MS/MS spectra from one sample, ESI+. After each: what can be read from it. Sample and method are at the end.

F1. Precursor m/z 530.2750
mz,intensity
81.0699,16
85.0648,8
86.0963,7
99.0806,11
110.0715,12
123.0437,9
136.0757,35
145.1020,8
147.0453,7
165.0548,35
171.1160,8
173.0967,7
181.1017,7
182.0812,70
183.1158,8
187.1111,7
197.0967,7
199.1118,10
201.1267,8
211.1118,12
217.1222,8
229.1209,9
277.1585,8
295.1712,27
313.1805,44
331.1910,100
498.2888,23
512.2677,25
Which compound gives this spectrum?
Best ion formula, uncertain: C29H40NO8+. (p = 0.59). tR 8.7 min. Energy setting: 32.
Fragment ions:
- 331.1910 = C20H27O4+
- 313.1805 = C20H25O3+
- 277.1585 = C20H21O+
- 217.1222 = C14H17O2+
- 211.1118 = C15H15O+
- 201.1267 = C14H17O+
- 199.1118 = C14H15O+
- 197.0967 = C14H13O+
- 187.1111 = C13H15O+
- 182.0812 = C9H12NO3+
- 181.1017 = C14H13+
- 173.0967 = C12H13O+
- 171.1160 = C13H15+
- 165.0548 = C9H9O3+
- 145.1020 = C11H13+
- 123.0437 = C7H7O2+
- 99.0806 = C6H11O+
- 85.0648 = C5H9O+
- 81.0699 = C6H9+

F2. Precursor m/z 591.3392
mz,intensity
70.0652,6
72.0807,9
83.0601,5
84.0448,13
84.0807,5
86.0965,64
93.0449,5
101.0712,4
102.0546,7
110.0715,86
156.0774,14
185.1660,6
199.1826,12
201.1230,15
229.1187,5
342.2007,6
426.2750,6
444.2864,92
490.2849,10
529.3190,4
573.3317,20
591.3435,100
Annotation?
Low-mass fragments fit 110.0715 C5H8N3+, 102.0546 C4H8NO2+, 93.0449 C5H5N2+, 86.0965 C5H12N+, 84.0807 C5H10N+, 84.0448 C4H6NO+, 83.0601 C4H7N2+, 72.0807 C4H10N+, 70.0652 C4H8N+. Often a marker: 110.0715 (histidine immonium), 86.0965 (leucine or isoleucine immonium); isomers are possible. Ranked ion formulas (unconfirmed): C30H47N4O8+ (score 0.34, explains 79%). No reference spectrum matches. tR 9.0 min. Energy setting: 32.

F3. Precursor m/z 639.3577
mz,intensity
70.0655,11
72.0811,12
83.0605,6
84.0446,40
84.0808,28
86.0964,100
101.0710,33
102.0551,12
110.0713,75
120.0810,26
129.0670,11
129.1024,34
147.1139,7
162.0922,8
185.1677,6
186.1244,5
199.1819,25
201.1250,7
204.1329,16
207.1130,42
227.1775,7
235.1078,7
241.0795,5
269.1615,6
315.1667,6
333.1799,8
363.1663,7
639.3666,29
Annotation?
Low-mass fragments fit 129.1024 C6H13N2O+, 120.0810 C8H10N+, 110.0713 C5H8N3+, 102.0551 C4H8NO2+, 101.0710 C4H9N2O+, 86.0964 C5H12N+, 84.0808 C5H10N+, 84.0446 C4H6NO+, 83.0605 C4H7N2+, 72.0811 C4H10N+, 70.0655 C4H8N+. Often a marker: 120.0810 (phenylalanine immonium), 110.0713 (histidine immonium), 86.0964 (leucine or isoleucine immonium); isomers are possible. Formula: undetermined. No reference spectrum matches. tR 8.5 min. Energy setting: 32.

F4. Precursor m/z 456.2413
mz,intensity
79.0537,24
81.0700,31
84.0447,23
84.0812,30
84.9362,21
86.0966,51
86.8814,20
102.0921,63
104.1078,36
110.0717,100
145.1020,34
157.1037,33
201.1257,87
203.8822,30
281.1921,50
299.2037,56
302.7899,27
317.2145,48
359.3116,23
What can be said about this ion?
Ion formula C23H38NO6S+; adduct and structure open. This scan alone may not settle the call. (p = 0.97). tR 8.7 min. Energy setting: 32.
Fragment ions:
- 317.2145 = C17H33O3S+
- 299.2037 = C17H31O2S+
- 157.1037 = C9H17S+
- 145.1020 = C11H13+
- 104.1078 = C5H14NO+
- 102.0921 = C5H12NO+
- 86.0966 = C5H12N+
- 84.0812 = C5H10N+
- 84.0447 = C4H6NO+
- 81.0700 = C6H9+
- 79.0537 = C6H7+

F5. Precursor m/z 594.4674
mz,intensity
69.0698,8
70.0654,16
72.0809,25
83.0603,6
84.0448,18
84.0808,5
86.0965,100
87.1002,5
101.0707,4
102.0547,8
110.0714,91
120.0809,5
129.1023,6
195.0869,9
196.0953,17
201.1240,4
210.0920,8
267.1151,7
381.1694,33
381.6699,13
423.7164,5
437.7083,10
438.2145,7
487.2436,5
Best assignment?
Low-mass fragments fit 129.1023 C6H13N2O+, 110.0714 C5H8N3+, 102.0547 C4H8NO2+, 86.0965 C5H12N+, 84.0808 C5H10N+, 84.0448 C4H6NO+, 83.0603 C4H7N2+, 72.0809 C4H10N+, 70.0654 C4H8N+, 69.0698 C5H9+. Often a marker: 110.0714 (histidine immonium), 86.0965 (leucine or isoleucine immonium), 84.0448 (glutamate or glutamine fragment); isomers are possible. Formula: undetermined. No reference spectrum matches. The spectrum may be mixed. tR 8.5 min. Energy setting: 32.

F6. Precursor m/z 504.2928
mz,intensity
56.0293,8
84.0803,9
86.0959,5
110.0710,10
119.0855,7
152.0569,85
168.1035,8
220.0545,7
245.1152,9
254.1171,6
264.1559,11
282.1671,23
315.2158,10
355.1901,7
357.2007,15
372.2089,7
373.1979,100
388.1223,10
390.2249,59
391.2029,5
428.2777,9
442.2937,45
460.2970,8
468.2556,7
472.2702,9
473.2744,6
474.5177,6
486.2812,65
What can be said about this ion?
Low-mass fragments fit 119.0855 C9H11+, 110.0710 C5H8N3+, 86.0959 C5H12N+, 84.0803 C5H10N+. Formula: undetermined. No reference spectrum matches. tR 9.4 min. Energy setting: 32.

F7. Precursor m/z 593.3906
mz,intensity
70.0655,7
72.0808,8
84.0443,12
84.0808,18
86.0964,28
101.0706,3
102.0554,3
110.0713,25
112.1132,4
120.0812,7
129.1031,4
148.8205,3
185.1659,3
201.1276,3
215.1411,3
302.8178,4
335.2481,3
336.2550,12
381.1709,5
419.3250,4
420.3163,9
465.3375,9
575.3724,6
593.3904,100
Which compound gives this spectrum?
Low-mass fragments fit 120.0812 C8H10N+, 110.0713 C5H8N3+, 102.0554 C4H8NO2+, 101.0706 C4H9N2O+, 86.0964 C5H12N+, 84.0808 C5H10N+, 84.0443 C4H6NO+, 72.0808 C4H10N+, 70.0655 C4H8N+. Often a marker: 120.0812 (phenylalanine immonium), 110.0713 (histidine immonium), 86.0964 (leucine or isoleucine immonium); isomers are possible. Formula: undetermined. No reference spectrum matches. The spectrum may be mixed. tR 8.6 min. Energy setting: 32.

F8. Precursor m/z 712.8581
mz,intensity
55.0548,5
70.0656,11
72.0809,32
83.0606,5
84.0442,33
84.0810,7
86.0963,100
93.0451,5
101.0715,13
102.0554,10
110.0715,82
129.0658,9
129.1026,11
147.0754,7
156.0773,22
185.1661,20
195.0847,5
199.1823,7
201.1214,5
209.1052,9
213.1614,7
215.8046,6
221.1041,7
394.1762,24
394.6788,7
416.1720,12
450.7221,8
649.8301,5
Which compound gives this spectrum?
Low-mass fragments fit 129.1026 C6H13N2O+, 129.0658 C5H9N2O2+, 110.0715 C5H8N3+, 102.0554 C4H8NO2+, 101.0715 C4H9N2O+, 93.0451 C5H5N2+, 86.0963 C5H12N+, 84.0810 C5H10N+, 84.0442 C4H6NO+, 83.0606 C4H7N2+, 72.0809 C4H10N+, 70.0656 C4H8N+, 55.0548 C4H7+. Often a marker: 110.0715 (histidine immonium), 86.0963 (leucine or isoleucine immonium), 84.0442 (glutamate or glutamine fragment); isomers are possible. Formula: undetermined. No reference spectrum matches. The spectrum may be mixed. tR 8.5 min. Energy setting: 32.

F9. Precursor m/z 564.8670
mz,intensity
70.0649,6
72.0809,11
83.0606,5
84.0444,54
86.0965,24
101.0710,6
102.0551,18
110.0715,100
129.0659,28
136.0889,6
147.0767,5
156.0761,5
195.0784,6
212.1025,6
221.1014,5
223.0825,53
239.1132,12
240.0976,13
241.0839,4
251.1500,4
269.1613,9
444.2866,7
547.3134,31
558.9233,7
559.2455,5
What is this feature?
Low-mass fragments fit 129.0659 C5H9N2O2+, 110.0715 C5H8N3+, 102.0551 C4H8NO2+, 101.0710 C4H9N2O+, 86.0965 C5H12N+, 84.0444 C4H6NO+, 72.0809 C4H10N+, 70.0649 C4H8N+. Often a marker: 110.0715 (histidine immonium), 86.0965 (leucine or isoleucine immonium), 84.0444 (glutamate or glutamine fragment); isomers are possible. Formula: undetermined. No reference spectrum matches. The spectrum may be mixed. tR 8.5 min. Energy setting: 32.

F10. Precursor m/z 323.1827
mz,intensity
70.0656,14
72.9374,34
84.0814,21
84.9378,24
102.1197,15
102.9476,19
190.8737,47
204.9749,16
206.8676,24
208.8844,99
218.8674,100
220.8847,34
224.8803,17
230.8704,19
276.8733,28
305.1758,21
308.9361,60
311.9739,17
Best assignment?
Low-mass fragments fit 84.0814 C5H10N+, 70.0656 C4H8N+. Often a marker: 84.0814 (lysine or pipecolate immonium); isomers are possible. Formula: undetermined. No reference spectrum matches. tR 8.6 min. Energy setting: 32.

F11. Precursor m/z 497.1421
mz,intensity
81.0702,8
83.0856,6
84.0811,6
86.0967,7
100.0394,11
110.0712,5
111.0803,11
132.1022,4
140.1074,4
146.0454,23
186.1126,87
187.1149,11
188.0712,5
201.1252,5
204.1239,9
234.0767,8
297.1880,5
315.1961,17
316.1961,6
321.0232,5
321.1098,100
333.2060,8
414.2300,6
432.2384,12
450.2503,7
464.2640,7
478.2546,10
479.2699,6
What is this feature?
Neutral losses: C6H8O6 to 321.1098. Low-mass fragments fit 111.0803 C7H11O+, 100.0394 C4H6NO2+, 86.0967 C5H12N+, 84.0811 C5H10N+, 83.0856 C6H11+, 81.0702 C6H9+. Formula: undetermined. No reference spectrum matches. tR 8.7 min. Energy setting: 32.

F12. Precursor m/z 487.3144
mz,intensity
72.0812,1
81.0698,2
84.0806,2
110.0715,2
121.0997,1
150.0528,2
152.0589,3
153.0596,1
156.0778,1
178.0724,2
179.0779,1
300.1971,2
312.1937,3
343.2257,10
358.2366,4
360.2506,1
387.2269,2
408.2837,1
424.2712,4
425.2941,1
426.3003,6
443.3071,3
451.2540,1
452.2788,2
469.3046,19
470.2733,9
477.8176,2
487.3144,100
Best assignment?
Best ion formula, uncertain: C26H44N2NaO5+. (p = 0.61). tR 9.3 min. Energy setting: 32.
Fragment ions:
- 487.3144 = C26H44N2NaO5+ precursor
- 469.3046 = C26H42N2NaO4+ (loss of H2O)
- 387.2269 = C20H32N2NaO4+
- 360.2506 = C20H35NNaO3+
- 312.1937 = C18H27NNaO2+
- 300.1971 = C19H26NO2+
- 156.0778 = C9H11NNa+
- 150.0528 = C6H9NNaO2+
- 84.0806 = C5H10N+
- 81.0698 = C6H9+
- 72.0812 = C4H10N+

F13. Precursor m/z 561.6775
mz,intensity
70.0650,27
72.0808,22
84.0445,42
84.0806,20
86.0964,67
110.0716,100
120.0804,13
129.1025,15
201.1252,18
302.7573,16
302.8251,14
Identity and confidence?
Low-mass fragments fit 129.1025 C6H13N2O+, 120.0804 C8H10N+, 110.0716 C5H8N3+, 86.0964 C5H12N+, 84.0806 C5H10N+, 84.0445 C4H6NO+, 72.0808 C4H10N+, 70.0650 C4H8N+. Often a marker: 110.0716 (histidine immonium), 86.0964 (leucine or isoleucine immonium), 84.0806 (lysine or pipecolate immonium); isomers are possible. Formula: undetermined. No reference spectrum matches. tR 8.5 min. Energy setting: 32.

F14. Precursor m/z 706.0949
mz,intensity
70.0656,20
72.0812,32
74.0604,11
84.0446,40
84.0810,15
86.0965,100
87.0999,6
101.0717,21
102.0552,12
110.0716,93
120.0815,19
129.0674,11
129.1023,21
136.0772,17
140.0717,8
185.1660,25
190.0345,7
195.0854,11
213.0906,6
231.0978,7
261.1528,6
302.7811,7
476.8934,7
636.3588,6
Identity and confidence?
Low-mass fragments fit 129.1023 C6H13N2O+, 110.0716 C5H8N3+, 102.0552 C4H8NO2+, 86.0965 C5H12N+, 84.0810 C5H10N+, 84.0446 C4H6NO+, 74.0604 C3H8NO+, 72.0812 C4H10N+, 70.0656 C4H8N+. Often a marker: 110.0716 (histidine immonium), 86.0965 (leucine or isoleucine immonium), 84.0810 (lysine or pipecolate immonium); isomers are possible. Formula: undetermined. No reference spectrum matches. tR 8.5 min. Energy setting: 32.

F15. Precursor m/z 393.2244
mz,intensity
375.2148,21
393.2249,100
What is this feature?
Best ion formula, uncertain: C20H34NaO6+. This scan alone may not settle the call. (p = 0.87). tR 8.9 min. Energy setting: 32.
Possible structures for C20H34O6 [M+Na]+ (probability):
- 0.11 Kalmanol, CC1(O)CC2(O)CC(O)C3(O)C(CC(O)C3(C)C)C(C)(O)C3CCC1C32
- 0.06 6-keto-PGF1a, CCCCCC(O)C=CC1C(O)CC(O)C1CC(=O)CCCCC(=O)O
- 0.05 grayanotoxin III, CC1(O)CC23CC(O)C4(O)C(CC(O)C4(C)C)C(C)(O)C2CCC1C3O
- 0.78 not listed
Fragment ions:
- 393.2249 = C20H34NaO6+ precursor
- 375.2148 = C20H32NaO5+ (loss of H2O)

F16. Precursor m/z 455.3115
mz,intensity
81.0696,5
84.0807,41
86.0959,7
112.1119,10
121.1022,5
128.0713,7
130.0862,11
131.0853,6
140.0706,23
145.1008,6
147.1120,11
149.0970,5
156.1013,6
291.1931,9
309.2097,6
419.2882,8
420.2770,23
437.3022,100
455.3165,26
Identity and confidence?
Best ion formula, uncertain: C24H43N2O6+. Another ion of the same compound would help confirm this. (p = 0.77). tR 9.0 min. Energy setting: 32.
Fragment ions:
- 455.3165 = C24H43N2O6+ precursor
- 437.3022 = C24H41N2O5+ (loss of H2O)
- 156.1013 = C8H14NO2+
- 149.0970 = C10H13O+
- 147.1120 = C6H15N2O2+
- 145.1008 = C11H13+
- 140.0706 = C7H10NO2+
- 131.0853 = C10H11+
- 130.0862 = C6H12NO2+
- 128.0713 = C6H10NO2+
- 121.1022 = C9H13+
- 112.1119 = C7H14N+
- 86.0959 = C5H12N+
- 84.0807 = C5H10N+
- 81.0696 = C6H9+

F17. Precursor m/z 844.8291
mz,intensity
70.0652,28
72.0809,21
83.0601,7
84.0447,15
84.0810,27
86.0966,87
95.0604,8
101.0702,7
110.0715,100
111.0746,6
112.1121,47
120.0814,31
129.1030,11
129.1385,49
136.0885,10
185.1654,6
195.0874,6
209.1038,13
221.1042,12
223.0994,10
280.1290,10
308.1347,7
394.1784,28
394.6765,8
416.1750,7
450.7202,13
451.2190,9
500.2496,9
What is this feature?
Low-mass fragments fit 129.1385 C7H17N2+, 120.0814 C8H10N+, 112.1121 C7H14N+, 110.0715 C5H8N3+, 95.0604 C5H7N2+, 86.0966 C5H12N+, 84.0810 C5H10N+, 84.0447 C4H6NO+, 83.0601 C4H7N2+, 72.0809 C4H10N+, 70.0652 C4H8N+. Often a marker: 120.0814 (phenylalanine immonium), 110.0715 (histidine immonium), 86.0966 (leucine or isoleucine immonium); isomers are possible. Formula: undetermined. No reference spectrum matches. tR 8.6 min. Energy setting: 32.

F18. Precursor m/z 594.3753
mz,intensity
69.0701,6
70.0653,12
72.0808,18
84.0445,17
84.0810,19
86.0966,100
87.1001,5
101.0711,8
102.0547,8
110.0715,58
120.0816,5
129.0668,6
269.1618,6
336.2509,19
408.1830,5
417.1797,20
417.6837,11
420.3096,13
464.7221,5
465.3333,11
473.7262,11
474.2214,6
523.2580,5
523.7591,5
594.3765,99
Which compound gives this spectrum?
Neutral losses: C5H7NO3 to 465.3333. Ranked ion formulas (unconfirmed): C31H52N3O8+ (score 0.56, explains 73%). Assuming C31H52N3O8+: assigned ions: 465.3333 C26H45N2O5+, 420.3096 C25H42NO4+, 129.0668 C5H9N2O2+, 120.0816 C8H10N+, 110.0715 C5H8N3+, 102.0547 C4H8NO2+, 101.0711 C4H9N2O+, 86.0966 C5H12N+, 84.0810 C5H10N+, 84.0445 C4H6NO+, 72.0808 C4H10N+, 70.0653 C4H8N+, 69.0701 C5H9+. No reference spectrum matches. tR 8.7 min. Energy setting: 32.

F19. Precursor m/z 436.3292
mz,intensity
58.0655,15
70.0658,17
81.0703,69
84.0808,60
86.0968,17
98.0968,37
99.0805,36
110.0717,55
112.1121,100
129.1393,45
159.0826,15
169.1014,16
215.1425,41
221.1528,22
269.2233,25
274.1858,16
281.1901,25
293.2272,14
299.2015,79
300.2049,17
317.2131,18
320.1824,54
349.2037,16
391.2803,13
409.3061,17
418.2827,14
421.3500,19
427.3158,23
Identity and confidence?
Low-mass fragments fit 169.1014 C13H13+, 129.1393 C7H17N2+, 112.1121 C7H14N+, 110.0717 C5H8N3+, 99.0805 C6H11O+, 98.0968 C6H12N+, 86.0968 C5H12N+, 84.0808 C5H10N+, 81.0703 C6H9+, 70.0658 C4H8N+, 58.0655 C3H8N+. Often a marker: 110.0717 (histidine immonium), 86.0968 (leucine or isoleucine immonium), 84.0808 (lysine or pipecolate immonium); isomers are possible. Formula: undetermined. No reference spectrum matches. tR 8.5 min. Energy setting: 32.

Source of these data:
Sample origin: Homo sapiens
Mass spectrometer: Thermo Q Exactive HF-X Orbitrap
This injection: clinical group: normal semen quality; material: seminal plasma; birth outcome: Live birth; seminal quality: NSQ; chromatography: Reversed phase; Acquity UPLC HSS T3 C18 (100 x 2.1mm, 1.8um)
Title: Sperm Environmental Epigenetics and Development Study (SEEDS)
